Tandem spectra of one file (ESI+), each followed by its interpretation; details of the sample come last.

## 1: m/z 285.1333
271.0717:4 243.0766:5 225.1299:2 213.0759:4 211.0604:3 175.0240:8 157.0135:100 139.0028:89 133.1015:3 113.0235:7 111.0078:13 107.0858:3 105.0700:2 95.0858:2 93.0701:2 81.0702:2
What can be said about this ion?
Small ions: 157.0135 C6H5O5+, 113.0235 C5H5O3+, 111.0078 C5H3O3+. tR 8.3 min.

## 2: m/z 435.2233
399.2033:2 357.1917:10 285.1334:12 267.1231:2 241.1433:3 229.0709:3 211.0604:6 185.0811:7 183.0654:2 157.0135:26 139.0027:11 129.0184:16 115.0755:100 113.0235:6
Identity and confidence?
Small ions: 157.0135 C6H5O5+, 129.0184 C5H5O4+, 115.0755 C6H11O2+, 113.0235 C5H5O3+. tR 8.3 min.

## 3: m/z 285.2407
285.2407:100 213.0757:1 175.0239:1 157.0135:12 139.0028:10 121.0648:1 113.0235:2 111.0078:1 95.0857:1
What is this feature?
No annotation. tR 8.3 min.

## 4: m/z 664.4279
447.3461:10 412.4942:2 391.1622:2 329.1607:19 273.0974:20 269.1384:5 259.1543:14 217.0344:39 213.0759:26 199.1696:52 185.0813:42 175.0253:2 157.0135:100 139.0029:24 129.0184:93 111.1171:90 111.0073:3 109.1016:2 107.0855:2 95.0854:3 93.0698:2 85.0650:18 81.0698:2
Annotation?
Small ions: 157.0135 C6H5O5+, 129.0184 C5H5O4+, 111.1171 C8H15+, 85.0650 C5H9O+. tR 11.4 min.

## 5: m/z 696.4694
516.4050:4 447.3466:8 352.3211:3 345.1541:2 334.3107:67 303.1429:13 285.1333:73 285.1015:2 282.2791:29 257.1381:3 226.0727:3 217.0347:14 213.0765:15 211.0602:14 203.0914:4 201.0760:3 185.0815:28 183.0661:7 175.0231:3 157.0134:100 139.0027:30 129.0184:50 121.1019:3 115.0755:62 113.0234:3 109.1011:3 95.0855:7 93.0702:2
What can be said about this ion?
Small ions: 157.0134 C6H5O5+, 129.0184 C5H5O4+, 115.0755 C6H11O2+, 95.0855 C7H11+. tR 11.6 min.

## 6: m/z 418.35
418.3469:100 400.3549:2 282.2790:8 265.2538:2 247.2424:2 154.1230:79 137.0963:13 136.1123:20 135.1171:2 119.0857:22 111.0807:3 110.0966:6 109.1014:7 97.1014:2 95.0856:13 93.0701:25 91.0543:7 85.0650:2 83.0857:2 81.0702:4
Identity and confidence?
Small ions: 154.1230 C9H16NO+, 137.0963 C9H13O+, 136.1123 C9H14N+, 119.0857 C9H11+, 110.0966 C7H12N+, 109.1014 C8H13+, 95.0856 C7H11+, 93.0701 C7H9+, 91.0543 C7H7+. tR 12.2 min.

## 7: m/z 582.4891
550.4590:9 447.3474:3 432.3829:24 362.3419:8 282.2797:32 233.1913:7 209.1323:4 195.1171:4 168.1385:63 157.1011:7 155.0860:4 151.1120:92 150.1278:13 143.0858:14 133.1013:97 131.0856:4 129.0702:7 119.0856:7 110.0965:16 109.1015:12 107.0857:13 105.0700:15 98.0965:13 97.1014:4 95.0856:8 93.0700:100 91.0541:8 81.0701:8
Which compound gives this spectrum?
Small ions: 168.1385 C10H18NO+, 157.1011 C12H13+, 151.1120 C10H15O+, 150.1278 C10H16N+, 143.0858 C11H11+, 133.1013 C10H13+, 129.0702 C10H9+, 119.0856 C9H11+, 110.0965 C7H12N+, 109.1015 C8H13+, 107.0857 C8H11+, 105.0700 C8H9+, 98.0965 C6H12N+, 95.0856 C7H11+, 93.0700 C7H9+, 91.0541 C7H7+, 81.0701 C6H9+. tR 12.6 min.

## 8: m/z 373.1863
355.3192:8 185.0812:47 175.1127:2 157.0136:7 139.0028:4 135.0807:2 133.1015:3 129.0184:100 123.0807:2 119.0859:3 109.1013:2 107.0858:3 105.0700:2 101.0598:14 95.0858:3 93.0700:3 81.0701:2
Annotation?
Small ions: 157.0136 C6H5O5+, 129.0184 C5H5O4+, 101.0598 C5H9O2+. tR 9.8 min.

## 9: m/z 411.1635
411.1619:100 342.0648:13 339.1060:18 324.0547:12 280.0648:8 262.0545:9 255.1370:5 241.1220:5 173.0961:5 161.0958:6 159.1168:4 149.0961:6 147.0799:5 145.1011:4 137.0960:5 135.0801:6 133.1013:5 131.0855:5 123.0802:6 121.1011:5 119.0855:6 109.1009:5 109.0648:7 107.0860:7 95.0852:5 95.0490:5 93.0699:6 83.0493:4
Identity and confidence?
Small ions: 159.1168 C12H15+, 149.0961 C10H13O+, 145.1011 C11H13+, 137.0960 C9H13O+, 133.1013 C10H13+, 131.0855 C10H11+, 123.0802 C8H11O+, 121.1011 C9H13+, 119.0855 C9H11+, 109.1009 C8H13+, 109.0648 C7H9O+, 107.0860 C8H11+, 95.0852 C7H11+, 95.0490 C6H7O+, 93.0699 C7H9+, 83.0493 C5H7O+. tR 8.2 min.

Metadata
Source given for the study: environmental samples
Acquired on: Q Exactive
Setting: coral reef, Moorea
Material: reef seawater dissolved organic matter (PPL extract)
Extract: solid-phase extraction (PPL)
Data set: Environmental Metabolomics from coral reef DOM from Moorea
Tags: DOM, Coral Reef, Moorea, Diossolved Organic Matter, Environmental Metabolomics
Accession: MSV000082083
